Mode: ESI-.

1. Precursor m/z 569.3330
strong (>30%): 108.022 [C6H4O2-•] 109.030 [C6H5O2-] 255.233 [C16H31O2-]
medium (5-30%): 59.014 [C2H3O2-] 61.988 71.014 [C3H3O2-] 85.030 [C4H5O2-] 95.014 [C5H3O2-] 99.045 [C5H7O2-] 123.009 151.041 [C8H7O3-] 509.311
weak (<5%): 69.035 113.025 153.019 [C7H5O4-] 161.046 163.040 169.050 527.300
Annotation?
Best ion formula, uncertain: C30H49O10-. Energy setting: 27.5.

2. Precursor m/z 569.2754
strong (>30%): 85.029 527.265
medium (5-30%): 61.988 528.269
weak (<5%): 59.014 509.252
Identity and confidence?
Best ion formula, uncertain: C32H41O9-. Energy setting: 27.5.

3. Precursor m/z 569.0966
strong (>30%): 119.050 [C8H7O-] 199.007 [C8H7O4S-] 569.097 [C24H25O14S- precursor]
medium (5-30%): 79.957 135.045 [C8H7O2-] 145.030 [C9H5O2-] 163.040 [C9H7O3-] 215.002 [C8H7O5S-] 242.997 [C9H7O6S-]
weak (<5%): 59.014 96.960 407.044
Annotation?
Best ion formula, uncertain: C24H25O14S-. Energy setting: 27.5.

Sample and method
Source given for the study: Melia azedarach
MS platform: Q Exactive
Project: Reference metabolome of Melia azedarach, several tissues, redundant spectra removed
